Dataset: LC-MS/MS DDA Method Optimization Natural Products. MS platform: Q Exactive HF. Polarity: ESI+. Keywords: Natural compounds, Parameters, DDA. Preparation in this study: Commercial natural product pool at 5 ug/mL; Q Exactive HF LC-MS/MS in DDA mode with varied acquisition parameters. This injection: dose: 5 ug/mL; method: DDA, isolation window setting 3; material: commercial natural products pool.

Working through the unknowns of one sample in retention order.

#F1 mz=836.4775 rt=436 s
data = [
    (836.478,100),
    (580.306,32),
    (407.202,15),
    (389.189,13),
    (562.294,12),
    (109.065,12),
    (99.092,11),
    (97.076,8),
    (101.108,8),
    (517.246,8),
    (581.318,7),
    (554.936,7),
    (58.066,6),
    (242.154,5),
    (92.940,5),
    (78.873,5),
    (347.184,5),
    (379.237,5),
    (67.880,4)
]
Composition C42H71NNaO14+; not identified further. Another ion of the same compound would help confirm this.

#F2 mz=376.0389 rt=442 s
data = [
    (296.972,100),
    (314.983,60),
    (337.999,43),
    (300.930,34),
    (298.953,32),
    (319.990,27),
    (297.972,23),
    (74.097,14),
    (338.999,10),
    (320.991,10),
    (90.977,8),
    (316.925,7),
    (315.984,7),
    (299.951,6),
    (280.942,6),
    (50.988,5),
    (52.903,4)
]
Likely inorganic or metal-containing ion. Estimated probability 0.80.

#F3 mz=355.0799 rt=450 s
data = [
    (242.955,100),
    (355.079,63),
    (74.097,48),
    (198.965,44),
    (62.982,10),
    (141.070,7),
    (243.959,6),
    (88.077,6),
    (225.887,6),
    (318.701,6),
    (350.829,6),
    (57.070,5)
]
Low-mass fragments fit 141.070 C11H9+, 74.097 C4H12N+.

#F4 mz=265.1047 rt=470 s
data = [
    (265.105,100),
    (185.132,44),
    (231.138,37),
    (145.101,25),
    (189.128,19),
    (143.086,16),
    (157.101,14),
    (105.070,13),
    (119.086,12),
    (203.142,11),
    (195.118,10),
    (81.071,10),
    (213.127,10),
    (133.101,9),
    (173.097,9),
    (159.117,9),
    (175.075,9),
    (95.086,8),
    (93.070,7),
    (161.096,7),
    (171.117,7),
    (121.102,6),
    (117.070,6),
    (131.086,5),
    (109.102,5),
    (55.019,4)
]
Low-mass fragments fit 133.101 C10H13+, 119.086 C9H11+, 109.102 C8H13+, 105.070 C8H9+, 95.086 C7H11+, 93.070 C7H9+, 81.071 C6H9+.

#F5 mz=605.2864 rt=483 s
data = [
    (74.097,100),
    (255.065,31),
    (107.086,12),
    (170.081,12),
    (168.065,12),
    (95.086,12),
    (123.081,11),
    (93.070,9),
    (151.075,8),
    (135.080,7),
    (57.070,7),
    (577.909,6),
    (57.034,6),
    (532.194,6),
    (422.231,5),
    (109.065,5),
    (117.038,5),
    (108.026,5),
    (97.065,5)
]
Low-mass fragments fit 170.081 C8H12NO3+, 123.081 C8H11O+, 109.065 C7H9O+, 107.086 C8H11+, 95.086 C7H11+, 93.070 C7H9+, 57.070 C4H9+.

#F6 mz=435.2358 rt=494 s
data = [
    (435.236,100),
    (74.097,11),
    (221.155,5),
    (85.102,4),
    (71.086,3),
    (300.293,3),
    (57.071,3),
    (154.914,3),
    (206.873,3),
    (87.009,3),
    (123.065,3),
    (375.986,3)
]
Low-mass fragments fit 85.102 C6H13+, 74.097 C4H12N+.

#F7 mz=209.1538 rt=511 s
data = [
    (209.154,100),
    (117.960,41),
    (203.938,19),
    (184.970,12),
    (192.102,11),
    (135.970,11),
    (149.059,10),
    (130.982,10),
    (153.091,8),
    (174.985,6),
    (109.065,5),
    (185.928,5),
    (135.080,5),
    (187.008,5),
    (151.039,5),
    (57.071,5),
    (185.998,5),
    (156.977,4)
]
Ion formula probably C13H21O2+. This spectrum alone may not be enough to confirm it. Some main peaks are unassigned, so the spectrum may be mixed.

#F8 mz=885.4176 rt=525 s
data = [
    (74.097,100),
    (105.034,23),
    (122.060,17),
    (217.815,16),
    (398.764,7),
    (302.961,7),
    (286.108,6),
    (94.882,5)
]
Low-mass fragments fit 122.060 C7H8NO+, 74.097 C4H12N+.

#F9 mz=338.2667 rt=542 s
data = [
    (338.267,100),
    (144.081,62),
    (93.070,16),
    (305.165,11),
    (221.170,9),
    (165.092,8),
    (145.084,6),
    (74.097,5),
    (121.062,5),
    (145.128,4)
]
Low-mass fragments fit 93.070 C7H9+, 74.097 C4H12N+.

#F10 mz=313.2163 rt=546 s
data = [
    (313.216,100,"C21H29O2+ (precursor)"),
    (159.117,73,"C12H15+ loss of C9H14O2"),
    (74.097,26),
    (145.101,17,"C11H13+ loss of C10H16O2"),
    (135.117,13,"C10H15+ loss of C11H14O2"),
    (221.213,10),
    (90.977,9),
    (160.120,8),
    (95.086,6,"C7H11+"),
    (183.117,6,"C14H15+ loss of C7H14O2"),
    (109.102,6,"C8H13+"),
    (133.101,6,"C10H13+ loss of C11H16O2"),
    (256.801,5),
    (117.071,5,"C9H9+ loss of C12H20O2"),
    (64.903,4),
    (211.148,4,"C16H19+ loss of C5H10O2"),
    (71.930,4),
    (92.858,4),
    (76.094,4)
]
Composition C21H29O2+; not identified further. A better scan would help confirm this. Estimated probability 0.98.
Candidates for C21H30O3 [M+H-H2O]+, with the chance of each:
- 0.30 Dehydroepiandrosterone acetate, CC(=O)OC1CCC2(C)C(=CCC3C4CCC(=O)C4(C)CCC32)C1
- 0.07 Bezisterim, C#CC1(O)CCC2C3C(O)C=C4CC(O)CCC4(C)C3CCC21C
- 0.04 CC(=O)OC1=CCC2C3CC=C4CC(O)CCC4(C)C3CCC12C
- 0.03 16,17-Epoxypregnenolone, CC(=O)C12OC1CC1C3CC=C4CC(O)CCC4(C)C3CCC12C
- 0.56 other

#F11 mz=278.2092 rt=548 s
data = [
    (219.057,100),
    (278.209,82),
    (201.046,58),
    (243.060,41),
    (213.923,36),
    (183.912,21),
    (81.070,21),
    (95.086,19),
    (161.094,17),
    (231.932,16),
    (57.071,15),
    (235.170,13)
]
Low-mass fragments fit 95.086 C7H11+, 81.070 C6H9+.

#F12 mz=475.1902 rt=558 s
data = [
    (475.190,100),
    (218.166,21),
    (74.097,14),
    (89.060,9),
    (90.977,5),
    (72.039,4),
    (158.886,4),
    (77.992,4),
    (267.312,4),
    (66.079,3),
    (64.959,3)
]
Low-mass fragments fit 89.060 C4H9O2+, 74.097 C4H12N+.

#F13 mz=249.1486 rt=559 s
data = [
    (231.138,100,"C15H19O2+ loss of H2O"),
    (179.070,62,"C10H11O3+ loss of C5H10"),
    (249.149,50,"C15H21O3+ (precursor)"),
    (81.070,35,"C6H9+ loss of C9H12O3"),
    (121.101,31,"C9H13+ loss of C6H8O3"),
    (137.043,18),
    (232.141,15),
    (220.080,14),
    (175.076,13,"C11H11O2+ loss of C4H10O"),
    (136.040,13),
    (113.024,13,"C5H5O3+ loss of C10H16"),
    (79.055,11,"C6H7+ loss of C9H14O3"),
    (219.151,10),
    (95.086,10,"C7H11+ loss of C8H10O3"),
    (226.955,10),
    (219.175,10),
    (69.070,9,"C5H9+ loss of C10H12O3"),
    (189.128,9,"C13H17O+ loss of C2H4O2"),
    (87.019,8),
    (193.086,8,"C11H13O3+ loss of C4H8"),
    (131.086,7,"C10H11+ loss of C5H10O3"),
    (124.087,7),
    (55.055,7,"C4H7+ loss of C11H14O3"),
    (83.086,6,"C6H11+ loss of C9H10O3"),
    (119.086,6,"C9H11+ loss of C6H10O3"),
    (123.045,5,"C7H7O2+ loss of C8H14O"),
    (203.144,5,"C14H19O+ loss of CH2O2"),
    (93.070,5,"C7H9+ loss of C8H12O3"),
    (109.065,5,"C7H9O+ loss of C8H12O2"),
    (147.080,5),
    (145.102,5,"C11H13+ loss of C4H8O3"),
    (85.014,4)
]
Ion C15H21O3+, likely [M+H]+ of C15H20O3; structure open. Estimated probability 0.71.

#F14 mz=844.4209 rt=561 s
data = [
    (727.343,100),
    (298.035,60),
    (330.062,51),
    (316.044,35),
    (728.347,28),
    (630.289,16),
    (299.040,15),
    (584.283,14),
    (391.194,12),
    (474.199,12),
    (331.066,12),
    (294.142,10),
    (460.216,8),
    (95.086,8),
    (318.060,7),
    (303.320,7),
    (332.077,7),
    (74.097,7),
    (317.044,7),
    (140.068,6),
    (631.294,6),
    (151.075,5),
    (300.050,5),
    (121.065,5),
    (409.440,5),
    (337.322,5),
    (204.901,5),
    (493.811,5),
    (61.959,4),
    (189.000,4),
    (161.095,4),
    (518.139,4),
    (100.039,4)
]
Low-mass fragments fit 121.065 C8H9O+, 95.086 C7H11+.

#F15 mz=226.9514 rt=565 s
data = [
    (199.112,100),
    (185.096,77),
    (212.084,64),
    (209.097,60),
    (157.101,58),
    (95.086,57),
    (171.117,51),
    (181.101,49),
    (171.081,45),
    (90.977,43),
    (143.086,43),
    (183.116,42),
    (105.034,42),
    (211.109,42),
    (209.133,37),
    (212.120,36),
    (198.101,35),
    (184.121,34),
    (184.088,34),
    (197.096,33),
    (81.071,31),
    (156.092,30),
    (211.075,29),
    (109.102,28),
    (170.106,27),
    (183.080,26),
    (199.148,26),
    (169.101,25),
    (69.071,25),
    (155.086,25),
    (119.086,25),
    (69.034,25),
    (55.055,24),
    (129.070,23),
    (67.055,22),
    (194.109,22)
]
No annotation.

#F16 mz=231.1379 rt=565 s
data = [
    (216.093,100),
    (215.086,84),
    (217.100,79),
    (185.133,68,"C14H17+ loss of CH2O2"),
    (231.139,41,"C15H19O2+ (precursor)"),
    (157.102,36,"C12H13+ loss of C3H6O2"),
    (143.086,34,"C11H11+ loss of C4H8O2"),
    (174.127,33),
    (189.091,32,"C12H13O2+ loss of C3H6"),
    (229.100,27),
    (185.096,27,"C13H13O+ loss of C2H6O"),
    (145.101,26,"C11H13+ loss of C4H6O2"),
    (213.127,25,"C15H17O+ loss of H2O"),
    (213.092,21),
    (203.107,20,"C13H15O2+ loss of C2H4"),
    (175.076,20,"C11H11O2+ loss of C4H8"),
    (105.070,19,"C8H9+ loss of C7H10O2"),
    (119.086,19,"C9H11+ loss of C6H8O2"),
    (131.086,19,"C10H11+ loss of C5H8O2"),
    (171.055,16),
    (171.117,16,"C13H15+ loss of C2H4O2"),
    (147.081,15,"C10H11O+ loss of C5H8O"),
    (91.055,15,"C7H7+ loss of C8H12O2"),
    (81.070,15,"C6H9+ loss of C9H10O2"),
    (129.069,14,"C10H9+ loss of C5H10O2"),
    (203.087,14),
    (161.097,14),
    (195.116,13),
    (184.120,13),
    (159.118,13,"C12H15+ loss of C3H4O2"),
    (175.111,12,"C12H15O+ loss of C3H4O"),
    (93.070,12,"C7H9+ loss of C8H10O2"),
    (173.096,11,"C12H13O+ loss of C3H6O"),
    (161.060,10,"C10H9O2+ loss of C5H10"),
    (188.115,10),
    (161.133,9,"C12H17+ loss of C3H2O2")
]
Composition C15H19O2+; not identified further. Estimated probability 1.00.
Candidates, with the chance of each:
- 0.11 Dehydrocostus lactone, C=C1C(=O)OC2C1CCC(=C)C1CCC(=C)C12 as [M+H]+
- 0.08 Eremanthin, C=C1C(=O)OC2C1CC=C(C)C1CCC(=C)C12 as [M+H]+
- 0.04 parthenolide, C=C1C(=O)OC2C1CCC(C)=CCCC1(C)OC21 as [M+H-H2O]+
- 0.77 other
